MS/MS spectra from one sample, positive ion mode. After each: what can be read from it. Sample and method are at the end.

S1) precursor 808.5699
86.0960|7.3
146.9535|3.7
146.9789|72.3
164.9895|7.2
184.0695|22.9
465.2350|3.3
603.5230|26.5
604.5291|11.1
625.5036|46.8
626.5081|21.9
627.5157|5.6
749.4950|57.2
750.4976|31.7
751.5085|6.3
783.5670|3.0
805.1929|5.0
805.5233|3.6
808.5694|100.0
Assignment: Neutral losses: C3H9N to 749.4950. Small ions: 86.0960 C5H12N+. tR 10.0 min.

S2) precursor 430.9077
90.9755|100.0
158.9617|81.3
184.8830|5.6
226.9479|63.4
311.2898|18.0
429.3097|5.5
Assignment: Likely inorganic or metal-containing ion. tR 10.7 min.

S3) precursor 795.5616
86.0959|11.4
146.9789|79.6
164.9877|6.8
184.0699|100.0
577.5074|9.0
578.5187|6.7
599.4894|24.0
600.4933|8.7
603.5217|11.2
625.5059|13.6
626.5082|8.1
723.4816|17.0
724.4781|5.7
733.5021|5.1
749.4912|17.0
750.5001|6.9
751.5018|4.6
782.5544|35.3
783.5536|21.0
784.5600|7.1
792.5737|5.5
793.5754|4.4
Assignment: Best ion formula, uncertain: C44H80N2O8P+. This scan alone may not settle the call. tR 9.7 min.

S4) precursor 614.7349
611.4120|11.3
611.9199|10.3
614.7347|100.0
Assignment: Likely inorganic or metal-containing ion. This scan alone may not settle the call. tR 9.8 min.

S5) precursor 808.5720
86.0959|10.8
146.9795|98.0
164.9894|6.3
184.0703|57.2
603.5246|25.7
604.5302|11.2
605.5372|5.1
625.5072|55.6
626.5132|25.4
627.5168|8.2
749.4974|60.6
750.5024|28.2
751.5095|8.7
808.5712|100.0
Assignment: Neutral losses: C3H9N to 749.4974. Small ions: 86.0959 C5H12N+. tR 9.5 min.

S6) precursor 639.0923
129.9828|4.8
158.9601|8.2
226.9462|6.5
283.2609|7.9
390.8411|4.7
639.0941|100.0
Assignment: Likely inorganic or metal-containing ion. tR 10.3 min.

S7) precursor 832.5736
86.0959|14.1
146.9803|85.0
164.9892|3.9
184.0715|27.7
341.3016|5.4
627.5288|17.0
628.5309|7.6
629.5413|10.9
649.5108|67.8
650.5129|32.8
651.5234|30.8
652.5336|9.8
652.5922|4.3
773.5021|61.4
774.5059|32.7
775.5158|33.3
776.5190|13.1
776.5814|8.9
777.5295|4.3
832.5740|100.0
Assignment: Best ion formula, uncertain: C46H82NNaO8P+. What was isolated is the M+2 isotope of that ion. tR 9.0 min.

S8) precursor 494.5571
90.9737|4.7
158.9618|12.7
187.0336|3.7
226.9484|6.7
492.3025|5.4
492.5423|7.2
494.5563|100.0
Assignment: Likely inorganic or metal-containing ion. tR 10.1 min.

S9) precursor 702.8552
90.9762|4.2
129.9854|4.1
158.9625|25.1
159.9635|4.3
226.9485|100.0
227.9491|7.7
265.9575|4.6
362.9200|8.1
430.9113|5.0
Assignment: Probably not a sample metabolite as such: salt cluster ion, C7H14O21P2Na9+. tR 10.7 min.

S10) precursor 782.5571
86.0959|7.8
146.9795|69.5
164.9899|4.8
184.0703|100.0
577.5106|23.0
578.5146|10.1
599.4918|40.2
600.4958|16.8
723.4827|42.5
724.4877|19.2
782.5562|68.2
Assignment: Best ion formula, uncertain: C42H80NNaO8P+. What was isolated is the M+2 isotope of that ion. tR 9.4 min.

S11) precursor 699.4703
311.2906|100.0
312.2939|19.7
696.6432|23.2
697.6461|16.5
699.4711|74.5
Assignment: Best ion formula, uncertain: C37H68N2O8P+. This scan alone may not settle the call. Much of the strong signal is not assigned to this ion. tR 9.0 min.

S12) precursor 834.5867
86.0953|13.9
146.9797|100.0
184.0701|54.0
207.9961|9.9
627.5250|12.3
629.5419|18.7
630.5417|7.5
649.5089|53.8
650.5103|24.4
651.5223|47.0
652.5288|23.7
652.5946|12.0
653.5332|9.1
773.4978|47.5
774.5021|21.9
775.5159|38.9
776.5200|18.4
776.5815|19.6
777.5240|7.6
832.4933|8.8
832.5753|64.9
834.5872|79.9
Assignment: Best ion formula, uncertain: C44H85NO11P+. Another ion of the same compound would help confirm this. tR 9.3 min.
Peaks:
  834.5872 = C44H85NO11P+ precursor
  776.5815 = C42H83NO9P+ (C2H2O2 lost)
  651.5223 = C42H69NO4+•
  146.9797 = C3HNO6+•

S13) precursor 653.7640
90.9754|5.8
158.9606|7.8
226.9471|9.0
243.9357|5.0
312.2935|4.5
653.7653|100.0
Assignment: Likely inorganic or metal-containing ion. tR 10.3 min.

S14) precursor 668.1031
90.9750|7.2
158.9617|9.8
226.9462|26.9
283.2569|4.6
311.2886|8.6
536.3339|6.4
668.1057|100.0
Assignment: Likely inorganic or metal-containing ion. This scan alone may not settle the call. tR 10.2 min.

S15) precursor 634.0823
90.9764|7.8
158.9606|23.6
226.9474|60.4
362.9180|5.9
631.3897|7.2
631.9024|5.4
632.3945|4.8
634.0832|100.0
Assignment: Likely inorganic or metal-containing ion. tR 10.0 min.

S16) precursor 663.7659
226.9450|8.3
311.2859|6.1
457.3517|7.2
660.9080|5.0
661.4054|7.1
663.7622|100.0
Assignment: Likely inorganic or metal-containing ion. This scan alone may not settle the call. tR 9.9 min.

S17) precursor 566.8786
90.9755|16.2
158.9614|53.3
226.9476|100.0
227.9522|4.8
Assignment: Likely inorganic or metal-containing ion. tR 10.3 min.

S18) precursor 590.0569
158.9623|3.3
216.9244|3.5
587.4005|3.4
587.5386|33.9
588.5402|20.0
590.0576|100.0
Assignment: Likely inorganic or metal-containing ion. tR 10.3 min.

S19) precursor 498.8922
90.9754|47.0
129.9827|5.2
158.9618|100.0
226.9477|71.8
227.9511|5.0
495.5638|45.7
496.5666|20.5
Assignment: Likely inorganic or metal-containing ion. tR 10.4 min.

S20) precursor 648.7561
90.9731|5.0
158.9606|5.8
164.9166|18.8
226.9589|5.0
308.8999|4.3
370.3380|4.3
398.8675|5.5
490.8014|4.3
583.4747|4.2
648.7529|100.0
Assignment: Likely inorganic or metal-containing ion. tR 10.0 min.

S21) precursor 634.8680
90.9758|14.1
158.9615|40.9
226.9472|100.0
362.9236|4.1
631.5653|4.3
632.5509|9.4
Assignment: Likely inorganic or metal-containing ion. tR 10.6 min.

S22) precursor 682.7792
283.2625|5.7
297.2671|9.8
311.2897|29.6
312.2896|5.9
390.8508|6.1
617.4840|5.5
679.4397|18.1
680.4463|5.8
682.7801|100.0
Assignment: Likely inorganic or metal-containing ion. This scan alone may not settle the call. tR 10.2 min.

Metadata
Organism: Mus musculus
Instrument: impact
Preparation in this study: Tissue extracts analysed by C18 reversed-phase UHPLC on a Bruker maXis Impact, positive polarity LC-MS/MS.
Sample: treatment: GBS colonization; material: cervix; method: C18 RP-UHPLC positive maXis Impact
Keywords: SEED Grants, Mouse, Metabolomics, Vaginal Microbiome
